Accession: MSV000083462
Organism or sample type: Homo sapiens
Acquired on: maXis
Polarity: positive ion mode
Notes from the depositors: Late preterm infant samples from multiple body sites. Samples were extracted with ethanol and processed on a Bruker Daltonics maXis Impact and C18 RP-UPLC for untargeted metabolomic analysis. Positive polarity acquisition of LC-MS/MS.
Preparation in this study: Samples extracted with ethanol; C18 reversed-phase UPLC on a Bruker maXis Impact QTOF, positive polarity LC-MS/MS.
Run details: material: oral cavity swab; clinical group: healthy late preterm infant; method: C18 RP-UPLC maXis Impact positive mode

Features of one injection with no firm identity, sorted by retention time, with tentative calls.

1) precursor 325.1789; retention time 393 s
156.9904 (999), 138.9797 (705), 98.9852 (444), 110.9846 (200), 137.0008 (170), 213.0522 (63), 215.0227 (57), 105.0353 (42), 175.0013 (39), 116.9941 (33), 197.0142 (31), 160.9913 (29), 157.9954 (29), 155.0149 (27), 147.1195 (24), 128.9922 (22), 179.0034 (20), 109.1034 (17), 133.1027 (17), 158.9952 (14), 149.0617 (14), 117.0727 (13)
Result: C14H30O6P+; most likely C14H29O6P as [M+H]+. No structure assigned.
Candidates for C14H29O6P [M+H]+, with the chance of each: 10% CCCCOC(=O)COP(=O)(OCCCC)OCCCC (in silico) | 90% not listed
Peak formulas, by exact mass: 98.9852 H4O4P+ | 105.0353 C7H5O+ | 110.9846 CH4O4P+ | 137.0008 C3H6O4P+ (C11H24O2 lost) | 138.9797 C2H4O5P+ (C12H26O lost) | 156.9904 C2H6O6P+ (C12H24 lost) | 213.0522 C6H14O6P+ (C8H16 lost)

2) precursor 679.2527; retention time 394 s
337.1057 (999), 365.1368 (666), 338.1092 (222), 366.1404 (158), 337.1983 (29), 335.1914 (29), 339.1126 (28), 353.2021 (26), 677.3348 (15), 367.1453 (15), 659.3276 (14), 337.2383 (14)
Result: Tentative composition C38H40NaO10+. Another ion of the same compound would help confirm this.

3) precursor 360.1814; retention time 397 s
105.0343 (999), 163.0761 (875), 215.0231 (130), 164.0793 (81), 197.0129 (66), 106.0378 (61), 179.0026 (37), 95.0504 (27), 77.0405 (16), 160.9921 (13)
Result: Tentatively Di(propylene glycol) dibenzoate, CC(COCC(C)OC(=O)c1ccccc1)OC(=O)c1ccccc1 (C20H22O5, [M+NH4]+). Class: Benzene and substituted derivatives.
Candidates for C20H22O5 [M+NH4]+, with the chance of each: 62% Di(propylene glycol) dibenzoate, CC(COCC(C)OC(=O)c1ccccc1)OC(=O)c1ccccc1 | 14% 2-(2-benzoyloxypropoxy)propyl benzoate, CC(COC(=O)c1ccccc1)OCC(C)OC(=O)c1ccccc1 | 6% 2-(1-benzoyloxypropan-2-yloxy)propyl benzoate, CC(COC(=O)c1ccccc1)OC(C)COC(=O)c1ccccc1 | 4% 3-(3-benzoyloxypropoxy)propyl benzoate, O=C(OCCCOCCCOC(=O)c1ccccc1)c1ccccc1 | 14% not listed
Peak formulas, by exact mass: 105.0343 C7H5O+ | 163.0761 C10H11O2+ (C10H15NO3 lost)

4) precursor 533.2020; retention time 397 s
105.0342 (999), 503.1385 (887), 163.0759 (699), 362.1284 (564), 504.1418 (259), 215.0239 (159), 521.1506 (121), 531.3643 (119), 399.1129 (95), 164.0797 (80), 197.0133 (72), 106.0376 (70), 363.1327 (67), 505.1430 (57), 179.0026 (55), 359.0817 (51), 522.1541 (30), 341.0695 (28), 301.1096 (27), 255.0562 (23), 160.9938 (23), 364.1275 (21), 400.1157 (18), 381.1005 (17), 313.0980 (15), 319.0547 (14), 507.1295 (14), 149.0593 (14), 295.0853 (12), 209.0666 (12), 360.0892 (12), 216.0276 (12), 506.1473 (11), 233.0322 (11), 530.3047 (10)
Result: Tentatively C#CCN(Cc1cc2c(=O)[nH]c(C)nc2cc1C)c1ccc(C(=O)NC(CCc2nn[nH]n2)C(=O)O)c(F)c1 (C26H25FN8O4, [M+H]+). This spectrum alone may not be enough to confirm it.
Candidates for C26H25FN8O4 [M+H]+, with the chance of each: 50% C#CCN(Cc1cc2c(=O)[nH]c(C)nc2cc1C)c1ccc(C(=O)NC(CCc2nn[nH]n2)C(=O)O)c(F)c1 | 50% not listed

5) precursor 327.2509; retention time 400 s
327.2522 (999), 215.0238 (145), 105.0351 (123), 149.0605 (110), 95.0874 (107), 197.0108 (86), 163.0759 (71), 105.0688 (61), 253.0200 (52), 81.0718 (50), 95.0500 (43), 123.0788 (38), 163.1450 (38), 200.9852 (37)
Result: Tentative composition C19H35O4+. This spectrum alone may not be enough to confirm it.
Peak formulas, by exact mass: 81.0718 C6H9+ | 95.0500 C6H7O+ | 95.0874 C7H11+ | 105.0351 C7H5O+ | 105.0688 C8H9+ | 123.0788 C8H11O+ | 149.0605 C9H9O2+ (C10H26O2 lost) | 163.0759 C10H11O2+ (C9H24O2 lost) | 327.2522 C19H35O4+ (precursor)

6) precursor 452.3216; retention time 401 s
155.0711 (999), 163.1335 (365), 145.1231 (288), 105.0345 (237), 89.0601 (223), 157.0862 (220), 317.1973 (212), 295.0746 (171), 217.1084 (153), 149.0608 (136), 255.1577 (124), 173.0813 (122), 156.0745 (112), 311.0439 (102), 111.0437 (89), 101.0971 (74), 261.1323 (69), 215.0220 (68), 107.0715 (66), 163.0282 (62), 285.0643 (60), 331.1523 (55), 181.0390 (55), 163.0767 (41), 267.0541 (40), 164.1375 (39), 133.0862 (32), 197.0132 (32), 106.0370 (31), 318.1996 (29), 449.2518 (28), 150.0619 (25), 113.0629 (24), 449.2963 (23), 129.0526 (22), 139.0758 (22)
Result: Tentatively Bis[2-(2-butoxyethoxy)ethyl] hexandioate, CCCCOCCOCCOC(=O)CCCCC(=O)OCCOCCOCCCC (C22H42O8, [M+NH4]+).
Candidates for C22H42O8 [M+NH4]+, with the chance of each: 66% Bis[2-(2-butoxyethoxy)ethyl] hexandioate, CCCCOCCOCCOC(=O)CCCCC(=O)OCCOCCOCCCC | 5% bis[2-[2-(2-methylpropoxy)ethoxy]ethyl] hexanedioate, CC(C)COCCOCCOC(=O)CCCCC(=O)OCCOCCOCC(C)C | 29% not listed
Peak formulas, by exact mass: 89.0601 C4H9O2+ | 101.0971 C6H13O+ | 105.0345 C7H5O+ | 107.0715 C4H11O3+ | 111.0437 C6H7O2+ | 145.1231 C8H17O2+ | 149.0608 C9H9O2+ | 155.0711 C8H11O3+ | 157.0862 C8H13O3+ | 163.0767 C10H11O2+ | 163.1335 C8H19O3+ | 173.0813 C8H13O4+ | 217.1084 C10H17O5+

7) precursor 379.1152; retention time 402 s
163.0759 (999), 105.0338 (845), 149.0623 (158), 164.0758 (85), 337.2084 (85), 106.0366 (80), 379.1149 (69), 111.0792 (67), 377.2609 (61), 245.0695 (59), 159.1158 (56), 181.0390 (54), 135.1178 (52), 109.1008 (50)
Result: C20H20NaO6+; most likely C20H20O6 as [M+Na]+. No structure assigned.
Candidates for C20H20O6 [M+Na]+, with the chance of each: 6% CC(COC(=O)C(C)OC(=O)c1ccccc1)OC(=O)c1ccccc1 (in silico) | 4% CC(COC(=O)c1ccccc1)OC(=O)C(C)OC(=O)c1ccccc1 (in silico) | 90% not listed
Peak formulas, by exact mass: 105.0338 C7H5O+ | 135.1178 C10H15+ | 163.0759 C10H11O2+ | 379.1149 C20H20NaO6+ (precursor)

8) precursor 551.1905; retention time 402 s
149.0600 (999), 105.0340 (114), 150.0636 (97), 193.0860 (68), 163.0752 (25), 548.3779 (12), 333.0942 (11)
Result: Tentative composition C30H31O10+. This scan alone may not settle the call.
Peak formulas, by exact mass: 105.0340 C7H5O+ | 149.0600 C9H9O2+ | 193.0860 C11H13O3+
